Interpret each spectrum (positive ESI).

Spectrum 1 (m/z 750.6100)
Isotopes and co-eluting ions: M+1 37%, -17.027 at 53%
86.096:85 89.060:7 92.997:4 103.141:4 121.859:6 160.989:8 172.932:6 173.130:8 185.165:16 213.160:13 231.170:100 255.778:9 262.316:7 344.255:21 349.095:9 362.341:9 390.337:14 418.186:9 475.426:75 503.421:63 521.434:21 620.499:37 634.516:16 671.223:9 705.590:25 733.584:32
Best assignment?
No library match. No formula scored well. Losses from the precursor: NH3 to 733.584. Fragments with one fitting formula: 89.060 C4H9O2+, 86.096 C5H12N+. Often a marker: 86.096 (leucine or isoleucine immonium); isomers are possible. It comes off at 323 s. CE 35.

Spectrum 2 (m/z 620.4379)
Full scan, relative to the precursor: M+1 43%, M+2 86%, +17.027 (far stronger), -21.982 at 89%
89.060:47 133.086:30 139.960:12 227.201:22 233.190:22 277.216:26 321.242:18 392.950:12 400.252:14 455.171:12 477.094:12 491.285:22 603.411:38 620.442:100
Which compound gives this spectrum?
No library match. No formula scored well. Losses from the precursor: NH3 to 603.411. Fragments with one fitting formula: 89.060 C4H9O2+. Often a marker: 89.060 (polyethylene glycol unit); isomers are possible. It comes off at 323 s. CE 35.

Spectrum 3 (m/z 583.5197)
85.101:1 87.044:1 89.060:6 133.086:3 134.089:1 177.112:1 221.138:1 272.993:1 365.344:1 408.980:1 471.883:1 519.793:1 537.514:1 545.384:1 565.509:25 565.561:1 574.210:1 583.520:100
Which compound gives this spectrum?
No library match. No formula scored well. Losses from the precursor: H2O to 565.509. Fragments with one fitting formula: 89.060 C4H9O2+. Often a marker: 89.060 (polyethylene glycol unit); isomers are possible. The spectrum may be mixed. It comes off at 324 s. CE 35.

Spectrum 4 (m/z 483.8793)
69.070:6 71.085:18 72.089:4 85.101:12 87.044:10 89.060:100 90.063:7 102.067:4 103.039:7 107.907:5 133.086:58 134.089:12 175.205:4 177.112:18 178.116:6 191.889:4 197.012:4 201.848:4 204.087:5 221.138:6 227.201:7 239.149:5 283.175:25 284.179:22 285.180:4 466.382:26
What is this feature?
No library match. No formula scored well. Fragments with one fitting formula: 103.039 C4H7O3+, 89.060 C4H9O2+, 87.044 C4H7O2+, 85.101 C6H13+, 71.085 C5H11+, 69.070 C5H9+. Often a marker: 89.060 (polyethylene glycol unit); isomers are possible. The spectrum may be mixed. It comes off at 324 s. CE 35.

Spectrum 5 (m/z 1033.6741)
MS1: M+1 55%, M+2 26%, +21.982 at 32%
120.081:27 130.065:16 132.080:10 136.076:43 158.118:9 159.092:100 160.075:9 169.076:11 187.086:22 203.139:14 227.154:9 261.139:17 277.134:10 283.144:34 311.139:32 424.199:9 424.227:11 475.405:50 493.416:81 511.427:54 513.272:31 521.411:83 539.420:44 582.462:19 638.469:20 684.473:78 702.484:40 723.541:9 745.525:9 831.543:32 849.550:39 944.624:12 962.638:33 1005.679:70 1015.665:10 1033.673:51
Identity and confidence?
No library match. No formula scored well. Losses from the precursor: CO to 1005.679. Fragments with one fitting formula: 159.092 C10H11N2+, 158.118 C8H16NO2+, 136.076 C8H10NO+, 132.080 C9H10N+, 130.065 C9H8N+, 120.081 C8H10N+. Often a marker: 159.092 (tryptophan immonium), 136.076 (tyrosine immonium), 130.065 (indole methylene); isomers are possible. It comes off at 321 s. CE 35.

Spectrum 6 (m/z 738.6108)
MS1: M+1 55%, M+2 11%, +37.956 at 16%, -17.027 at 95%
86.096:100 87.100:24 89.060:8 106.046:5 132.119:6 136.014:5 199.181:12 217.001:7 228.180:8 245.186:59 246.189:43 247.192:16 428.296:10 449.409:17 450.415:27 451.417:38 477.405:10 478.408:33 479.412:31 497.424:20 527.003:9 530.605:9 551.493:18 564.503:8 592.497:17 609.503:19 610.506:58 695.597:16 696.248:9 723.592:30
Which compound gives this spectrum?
Ion formula probably C41H80N5O6+. This ion alone may not settle the call. (p = 0.73). It comes off at 323 s. CE 35.
Fragment ions: 610.506: C39H66N2O3+• | 592.497: C39H64N2O2+• | 564.503: C29H66N5O5+ | 477.405: C29H53N2O3+ | 450.415: C26H52N5O+ | 449.409: C28H53N2O2+ | 245.186: C12H25N2O3+ | 199.181: C11H23N2O+ | 86.096: C5H12N+

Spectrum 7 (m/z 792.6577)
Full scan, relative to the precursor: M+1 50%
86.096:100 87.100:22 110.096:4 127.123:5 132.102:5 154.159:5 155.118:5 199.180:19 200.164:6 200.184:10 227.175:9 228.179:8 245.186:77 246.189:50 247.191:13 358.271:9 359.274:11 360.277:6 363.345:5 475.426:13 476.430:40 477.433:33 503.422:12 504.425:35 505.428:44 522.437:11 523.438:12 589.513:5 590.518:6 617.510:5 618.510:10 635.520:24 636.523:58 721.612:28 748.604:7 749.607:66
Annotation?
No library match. No formula scored well. Fragments with one fitting formula: 155.118 C8H15N2O+, 127.123 C7H15N2+, 86.096 C5H12N+. Often a marker: 86.096 (leucine or isoleucine immonium); isomers are possible. It comes off at 324 s. CE 35.

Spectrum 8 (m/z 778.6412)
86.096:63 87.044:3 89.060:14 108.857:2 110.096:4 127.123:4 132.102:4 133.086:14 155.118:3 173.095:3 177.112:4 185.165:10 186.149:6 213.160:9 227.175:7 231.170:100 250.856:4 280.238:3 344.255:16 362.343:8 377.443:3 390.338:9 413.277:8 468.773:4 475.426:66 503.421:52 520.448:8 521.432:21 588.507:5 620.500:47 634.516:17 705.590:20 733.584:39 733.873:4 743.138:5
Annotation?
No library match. No formula scored well. Losses from the precursor: C2H7N to 733.584. Fragments with one fitting formula: 89.060 C4H9O2+, 86.096 C5H12N+. Often a marker: 86.096 (leucine or isoleucine immonium); isomers are possible. The spectrum may be mixed. It comes off at 322 s. CE 35.

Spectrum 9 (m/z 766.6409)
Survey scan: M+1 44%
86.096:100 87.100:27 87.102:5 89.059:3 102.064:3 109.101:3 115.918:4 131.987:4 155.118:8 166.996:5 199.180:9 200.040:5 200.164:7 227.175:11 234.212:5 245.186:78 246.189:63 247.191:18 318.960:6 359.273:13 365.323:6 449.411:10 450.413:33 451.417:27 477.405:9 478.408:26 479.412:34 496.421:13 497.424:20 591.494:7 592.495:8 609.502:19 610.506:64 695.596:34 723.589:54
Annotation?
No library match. No formula scored well. Fragments with one fitting formula: 155.118 C8H15N2O+, 86.096 C5H12N+. Often a marker: 86.096 (leucine or isoleucine immonium); isomers are possible. It comes off at 322 s. CE 35.

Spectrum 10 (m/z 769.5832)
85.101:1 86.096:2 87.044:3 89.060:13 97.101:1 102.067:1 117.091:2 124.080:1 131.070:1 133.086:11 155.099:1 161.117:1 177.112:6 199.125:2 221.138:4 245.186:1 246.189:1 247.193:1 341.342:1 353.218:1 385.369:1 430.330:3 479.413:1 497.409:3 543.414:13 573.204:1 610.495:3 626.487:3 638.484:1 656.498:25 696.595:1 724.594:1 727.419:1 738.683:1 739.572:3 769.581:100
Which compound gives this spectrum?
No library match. No formula scored well. Fragments with one fitting formula: 117.091 C6H13O2+, 89.060 C4H9O2+, 87.044 C4H7O2+, 86.096 C5H12N+, 85.101 C6H13+. Often a marker: 89.060 (polyethylene glycol unit); isomers are possible. The spectrum may be mixed. It comes off at 323 s. CE 35.

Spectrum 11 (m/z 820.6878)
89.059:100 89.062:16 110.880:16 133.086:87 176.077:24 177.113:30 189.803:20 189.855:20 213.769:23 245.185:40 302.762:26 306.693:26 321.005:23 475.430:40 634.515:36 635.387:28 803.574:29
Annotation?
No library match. No formula scored well. Fragments with one fitting formula: 89.059 C4H9O2+. Often a marker: 89.059 (polyethylene glycol unit); isomers are possible. The spectrum may be mixed. It comes off at 322 s. CE 35.

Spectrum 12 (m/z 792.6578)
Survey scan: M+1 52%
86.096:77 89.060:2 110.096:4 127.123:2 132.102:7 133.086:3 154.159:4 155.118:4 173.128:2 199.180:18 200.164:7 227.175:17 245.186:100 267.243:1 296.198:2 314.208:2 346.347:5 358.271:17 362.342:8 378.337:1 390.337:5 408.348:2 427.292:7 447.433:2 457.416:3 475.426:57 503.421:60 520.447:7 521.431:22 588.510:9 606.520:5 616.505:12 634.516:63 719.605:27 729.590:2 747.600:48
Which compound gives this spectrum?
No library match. No formula scored well. Losses from the precursor: C2H7N to 747.600. Fragments with one fitting formula: 132.102 C6H14NO2+, 86.096 C5H12N+. Often a marker: 86.096 (leucine or isoleucine immonium); isomers are possible. It comes off at 322 s. CE 35.

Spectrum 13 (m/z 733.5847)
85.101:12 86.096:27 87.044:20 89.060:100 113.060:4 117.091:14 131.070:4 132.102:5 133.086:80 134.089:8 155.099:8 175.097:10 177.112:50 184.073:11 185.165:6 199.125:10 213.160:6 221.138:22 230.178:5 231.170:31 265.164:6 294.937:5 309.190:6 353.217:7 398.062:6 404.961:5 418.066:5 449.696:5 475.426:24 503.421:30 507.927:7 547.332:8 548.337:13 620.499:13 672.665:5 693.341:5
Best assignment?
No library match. No formula scored well. Fragments with one fitting formula: 117.091 C6H13O2+, 89.060 C4H9O2+, 87.044 C4H7O2+, 86.096 C5H12N+, 85.101 C6H13+. Often a marker: 89.060 (polyethylene glycol unit); isomers are possible. The spectrum may be mixed. It comes off at 321 s. CE 35.

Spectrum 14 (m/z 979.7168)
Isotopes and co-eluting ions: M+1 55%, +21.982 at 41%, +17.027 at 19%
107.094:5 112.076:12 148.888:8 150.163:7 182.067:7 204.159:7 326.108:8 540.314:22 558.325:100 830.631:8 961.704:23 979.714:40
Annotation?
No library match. No formula scored well. Losses from the precursor: H2O to 961.704. Fragments with one fitting formula: 112.076 C6H10NO+. It comes off at 322 s. CE 35.

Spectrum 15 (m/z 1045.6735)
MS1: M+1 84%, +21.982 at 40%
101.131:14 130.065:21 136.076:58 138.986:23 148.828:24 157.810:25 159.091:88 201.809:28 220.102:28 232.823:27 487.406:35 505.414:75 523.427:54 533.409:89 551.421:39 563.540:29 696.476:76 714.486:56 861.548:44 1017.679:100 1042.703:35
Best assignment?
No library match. No formula scored well. Losses from the precursor: CO to 1017.679. Fragments with one fitting formula: 159.091 C10H11N2+, 136.076 C8H10NO+, 130.065 C9H8N+. Often a marker: 159.091 (tryptophan immonium), 136.076 (tyrosine immonium), 130.065 (indole methylene); isomers are possible. It comes off at 321 s. CE 35.

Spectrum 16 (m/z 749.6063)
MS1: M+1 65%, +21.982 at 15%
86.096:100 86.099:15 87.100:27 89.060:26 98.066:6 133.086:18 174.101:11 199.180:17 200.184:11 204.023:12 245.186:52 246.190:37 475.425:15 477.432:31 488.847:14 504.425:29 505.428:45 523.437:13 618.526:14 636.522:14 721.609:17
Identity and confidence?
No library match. No formula scored well. Losses from the precursor: CO to 721.609. Fragments with one fitting formula: 89.060 C4H9O2+, 86.096 C5H12N+. Often a marker: 89.060 (polyethylene glycol unit), 86.096 (leucine or isoleucine immonium); isomers are possible. It comes off at 323 s. CE 35.

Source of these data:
Species: Homo sapiens
MS platform: Obitrap ID-X Tribrid
Material: tibial bone
Decomposition stage: Skeletonised
Time: 834 days post-mortem
Clinical group: deceased body donor
Method: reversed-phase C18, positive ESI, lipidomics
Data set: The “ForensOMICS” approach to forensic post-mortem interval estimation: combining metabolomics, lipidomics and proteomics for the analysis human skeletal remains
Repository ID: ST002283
